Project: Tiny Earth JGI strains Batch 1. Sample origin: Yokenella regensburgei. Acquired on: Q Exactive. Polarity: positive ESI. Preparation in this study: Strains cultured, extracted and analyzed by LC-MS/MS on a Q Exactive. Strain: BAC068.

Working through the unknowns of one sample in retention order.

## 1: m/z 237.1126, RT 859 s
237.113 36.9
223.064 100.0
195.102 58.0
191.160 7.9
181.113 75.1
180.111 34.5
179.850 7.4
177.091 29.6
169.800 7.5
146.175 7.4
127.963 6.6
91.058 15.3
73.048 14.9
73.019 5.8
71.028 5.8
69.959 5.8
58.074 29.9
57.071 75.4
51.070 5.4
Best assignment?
Best ion formula, uncertain: C13H17O4+.

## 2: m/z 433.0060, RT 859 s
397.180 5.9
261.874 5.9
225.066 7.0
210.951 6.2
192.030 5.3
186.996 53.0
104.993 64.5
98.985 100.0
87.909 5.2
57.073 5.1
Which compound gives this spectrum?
Probably not a sample metabolite as such: salt cluster ion, C10H15O10Na6+.

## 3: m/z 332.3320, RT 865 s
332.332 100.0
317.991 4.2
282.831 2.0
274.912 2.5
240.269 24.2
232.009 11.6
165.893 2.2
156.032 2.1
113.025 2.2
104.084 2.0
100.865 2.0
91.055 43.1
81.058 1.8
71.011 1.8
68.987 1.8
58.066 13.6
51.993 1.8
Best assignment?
Composition C23H42N+; not identified further. Class: Benzene and substituted derivatives. This scan alone may not settle the call.
Assigned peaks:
332.332 C23H42N+ (precursor)
240.269 C16H34N+ (loss of C7H8)
91.055 C7H7+
58.066 C3H8N+

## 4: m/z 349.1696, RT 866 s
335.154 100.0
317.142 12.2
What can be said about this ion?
Losses from the precursor: CH4O to 317.142. Tentative formulas, best first: C16H29O6S+, score 0.13.

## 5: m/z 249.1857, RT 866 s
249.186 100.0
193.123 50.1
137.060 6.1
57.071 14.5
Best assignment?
[M+H]+ of C16H24O2, probably 3',5'-Bis(tert-butyl)-4'-hydroxyacetophenone, CC(=O)c1cc(C(C)(C)C)c(O)c(C(C)(C)C)c1.
Assigned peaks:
249.186 C16H25O2+ (precursor)
193.123 C12H17O2+ from *c1cc(C(C)=O)cc(C(C)(C)C)c1O
137.060 C8H9O2+ (loss of C8H16)
57.071 C4H9+ from *C(C)(C)C
Structure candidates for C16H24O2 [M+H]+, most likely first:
3',5'-Bis(tert-butyl)-4'-hydroxyacetophenone, CC(=O)c1cc(C(C)(C)C)c(O)c(C(C)(C)C)c1: 0.76
1-(3,5-ditert-butyl-2-hydroxyphenyl)ethanone, CC(=O)c1cc(C(C)(C)C)cc(C(C)(C)C)c1O: 0.03
7-tert-butyl-2,2,8-trimethyl-3,4-dihydrochromen-6-ol, Cc1c2c(cc(O)c1C(C)(C)C)CCC(C)(C)O2: 0.03
something else: 0.18

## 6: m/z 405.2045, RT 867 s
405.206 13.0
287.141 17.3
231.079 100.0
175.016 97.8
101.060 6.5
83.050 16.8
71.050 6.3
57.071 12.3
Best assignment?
Best ion formula, uncertain: C21H34KO5+. This ion alone may not settle the call.
Assigned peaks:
405.206 C21H34KO5+ (precursor)
287.141 C16H24KO2+ (loss of C5H10O3)
231.079 C12H16KO2+ (loss of C9H18O3)
175.016 C8H8KO2+
101.060 C5H9O2+
83.050 C5H7O+
71.050 C4H7O+
57.071 C4H9+

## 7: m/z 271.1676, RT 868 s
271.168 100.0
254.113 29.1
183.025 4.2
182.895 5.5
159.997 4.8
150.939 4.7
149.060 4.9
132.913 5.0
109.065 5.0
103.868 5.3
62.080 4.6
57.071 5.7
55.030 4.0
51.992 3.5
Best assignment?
Composition C16H24NaO2+; not identified further. This ion alone may not settle the call.

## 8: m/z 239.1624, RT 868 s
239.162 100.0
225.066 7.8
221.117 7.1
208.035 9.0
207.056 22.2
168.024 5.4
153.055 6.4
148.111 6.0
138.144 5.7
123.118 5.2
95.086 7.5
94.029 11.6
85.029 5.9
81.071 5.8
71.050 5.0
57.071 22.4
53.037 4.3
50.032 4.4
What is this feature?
Best ion formula, uncertain: C12H24NaO3+. This ion alone may not settle the call.

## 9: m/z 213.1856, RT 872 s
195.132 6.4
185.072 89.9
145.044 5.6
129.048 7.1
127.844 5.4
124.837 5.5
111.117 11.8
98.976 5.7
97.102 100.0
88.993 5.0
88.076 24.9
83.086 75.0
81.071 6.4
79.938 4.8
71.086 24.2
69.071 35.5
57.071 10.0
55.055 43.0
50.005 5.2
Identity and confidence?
Ion C13H25O2+, likely [M+H]+ of C13H24O2; structure open.
Assigned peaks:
111.117 C8H15+ (loss of C5H10O2)
97.102 C7H13+ (loss of C6H12O2)
83.086 C6H11+ (loss of C7H14O2)
81.071 C6H9+ (loss of C7H16O2)
71.086 C5H11+ (loss of C8H14O2)
69.071 C5H9+ (loss of C8H16O2)
57.071 C4H9+ (loss of C9H16O2)
55.055 C4H7+ (loss of C9H18O2)

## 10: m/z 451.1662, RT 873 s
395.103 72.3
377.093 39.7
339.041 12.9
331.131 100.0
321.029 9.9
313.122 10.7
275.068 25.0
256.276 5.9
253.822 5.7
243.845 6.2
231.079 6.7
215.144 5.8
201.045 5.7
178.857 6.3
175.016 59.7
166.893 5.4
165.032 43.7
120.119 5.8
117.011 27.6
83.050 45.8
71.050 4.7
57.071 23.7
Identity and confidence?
Best ion formula, uncertain: C19H33O8P2+.
Assigned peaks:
395.103 C15H25O8P2+ (loss of C4H8)
377.093 C15H23O7P2+ (loss of C4H10O)
339.041 C11H17O8P2+ (loss of C8H16)
313.122 C15H22O5P+ (loss of C4H11O3P)
231.079 C10H16O4P+
215.144 C15H19O+
201.045 C5H15O4P2+
175.016 C6H8O4P+
165.032 C5H10O4P+
83.050 C5H7O+
71.050 C4H7O+
57.071 C4H9+

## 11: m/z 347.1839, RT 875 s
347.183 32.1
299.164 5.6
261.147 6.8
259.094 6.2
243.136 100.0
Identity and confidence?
Best ion formula, uncertain: C18H28NaO5+. This scan alone may not settle the call.
Assigned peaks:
347.183 C18H28NaO5+ (precursor)
261.147 C14H22NaO3+ (loss of C4H6O2)
259.094 C13H16NaO4+ (loss of C5H12O)
243.136 C14H20NaO2+ (loss of C4H8O3)

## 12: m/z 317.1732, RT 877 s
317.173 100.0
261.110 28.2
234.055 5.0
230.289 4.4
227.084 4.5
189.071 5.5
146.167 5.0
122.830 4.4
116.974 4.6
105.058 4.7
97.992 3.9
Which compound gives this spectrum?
Best ion formula, uncertain: C17H26NaO4+.

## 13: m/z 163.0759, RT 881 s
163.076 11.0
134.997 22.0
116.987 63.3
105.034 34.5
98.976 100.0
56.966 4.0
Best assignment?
Probably not a sample metabolite as such: calcium adduct ion, CaC4H15N2O2+.

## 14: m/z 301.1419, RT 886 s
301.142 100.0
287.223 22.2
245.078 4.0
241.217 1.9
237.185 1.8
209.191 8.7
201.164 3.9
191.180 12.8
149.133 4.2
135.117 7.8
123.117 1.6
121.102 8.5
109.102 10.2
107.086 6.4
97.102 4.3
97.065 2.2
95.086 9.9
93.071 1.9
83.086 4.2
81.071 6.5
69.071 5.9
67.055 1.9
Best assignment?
Composition C16H22NaO4+; not identified further. Class: Benzene and substituted derivatives. This ion alone may not settle the call.
Assigned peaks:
301.142 C16H22NaO4+ (precursor)
149.133 C11H17+ (loss of C5H5NaO4)
135.117 C10H15+ (loss of C6H7NaO4)
123.117 C9H15+ (loss of C7H7NaO4)
121.102 C9H13+ (loss of C7H9NaO4)
109.102 C8H13+ (loss of C8H9NaO4)
107.086 C8H11+ (loss of C8H11NaO4)
97.102 C7H13+
97.065 C6H9O+
95.086 C7H11+
93.071 C7H9+
83.086 C6H11+
81.071 C6H9+
69.071 C5H9+
67.055 C5H7+

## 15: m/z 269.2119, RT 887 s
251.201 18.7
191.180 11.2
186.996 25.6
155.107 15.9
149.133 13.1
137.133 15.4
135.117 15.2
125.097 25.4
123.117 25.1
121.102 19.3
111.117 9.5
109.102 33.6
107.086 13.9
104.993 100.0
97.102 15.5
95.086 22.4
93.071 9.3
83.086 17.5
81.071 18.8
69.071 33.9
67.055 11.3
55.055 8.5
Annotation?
Composition C16H29O3+; not identified further.
Assigned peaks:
251.201 C16H27O2+ (loss of H2O)
191.180 C14H23+ (loss of C2H6O3)
155.107 C9H15O2+ (loss of C7H14O)
149.133 C11H17+ (loss of C5H12O3)
137.133 C10H17+ (loss of C6H12O3)
135.117 C10H15+ (loss of C6H14O3)
125.097 C8H13O+ (loss of C8H16O2)
123.117 C9H15+ (loss of C7H14O3)
121.102 C9H13+ (loss of C7H16O3)
111.117 C8H15+ (loss of C8H14O3)
109.102 C8H13+ (loss of C8H16O3)
107.086 C8H11+ (loss of C8H18O3)
97.102 C7H13+ (loss of C9H16O3)
95.086 C7H11+ (loss of C9H18O3)
93.071 C7H9+ (loss of C9H20O3)
83.086 C6H11+ (loss of C10H18O3)
81.071 C6H9+ (loss of C10H20O3)
69.071 C5H9+
67.055 C5H7+
55.055 C4H7+

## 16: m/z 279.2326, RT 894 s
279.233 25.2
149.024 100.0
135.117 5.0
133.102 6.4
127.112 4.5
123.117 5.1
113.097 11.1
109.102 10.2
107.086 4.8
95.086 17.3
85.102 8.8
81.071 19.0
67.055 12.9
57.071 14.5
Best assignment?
Composition C18H31O2+; not identified further.

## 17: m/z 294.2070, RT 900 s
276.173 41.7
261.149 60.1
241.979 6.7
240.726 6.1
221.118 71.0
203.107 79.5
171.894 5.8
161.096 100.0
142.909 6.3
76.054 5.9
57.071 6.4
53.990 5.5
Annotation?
Best ion formula, uncertain: C17H28NO3+.
Assigned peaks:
276.173 C17H24O3+•
221.118 C13H17O3+ (loss of C4H11N)
161.096 C11H13O+ (loss of C6H15NO2)
57.071 C4H9+

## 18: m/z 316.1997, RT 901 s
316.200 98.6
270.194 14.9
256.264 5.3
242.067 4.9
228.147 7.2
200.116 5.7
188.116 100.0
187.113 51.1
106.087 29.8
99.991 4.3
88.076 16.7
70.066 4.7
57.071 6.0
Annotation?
Best ion formula, uncertain: C20H27O3+. The selected precursor is its M+1 isotope peak.

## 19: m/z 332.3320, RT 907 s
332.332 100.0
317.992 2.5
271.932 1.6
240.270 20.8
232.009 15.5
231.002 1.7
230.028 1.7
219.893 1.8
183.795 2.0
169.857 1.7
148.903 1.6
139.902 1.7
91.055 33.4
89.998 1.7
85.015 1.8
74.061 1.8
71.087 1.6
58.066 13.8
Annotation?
Composition C23H42N+; not identified further. Class: Benzene and substituted derivatives. This scan alone may not settle the call.
Assigned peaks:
332.332 C23H42N+ (precursor)
240.270 C16H34N+ (loss of C7H8)
91.055 C7H7+
71.087 C5H11+
58.066 C3H8N+

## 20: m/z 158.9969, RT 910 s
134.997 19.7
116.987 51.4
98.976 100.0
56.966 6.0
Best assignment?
Likely inorganic or metal-containing ion.

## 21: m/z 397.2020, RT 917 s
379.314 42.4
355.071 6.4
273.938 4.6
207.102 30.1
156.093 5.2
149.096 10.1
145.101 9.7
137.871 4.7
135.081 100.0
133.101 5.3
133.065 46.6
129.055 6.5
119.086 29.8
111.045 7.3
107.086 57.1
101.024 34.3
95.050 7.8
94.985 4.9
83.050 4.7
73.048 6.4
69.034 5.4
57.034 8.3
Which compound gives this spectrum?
Best ion formula, uncertain: C24H29O5+.
Assigned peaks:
207.102 C12H15O3+ (loss of C12H14O2)
149.096 C10H13O+
145.101 C11H13+
135.081 C9H11O+
133.101 C10H13+
133.065 C9H9O+
129.055 C6H9O3+
119.086 C9H11+
111.045 C6H7O2+
107.086 C8H11+
101.024 C4H5O3+
95.050 C6H7O+
83.050 C5H7O+
69.034 C4H5O+
57.034 C3H5O+

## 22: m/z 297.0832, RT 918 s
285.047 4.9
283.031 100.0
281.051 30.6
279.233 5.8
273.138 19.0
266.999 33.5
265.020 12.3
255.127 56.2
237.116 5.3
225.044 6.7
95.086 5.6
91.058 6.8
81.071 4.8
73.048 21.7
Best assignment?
Probably not a sample metabolite as such: iron adduct ion, FeC10H25O4S+.
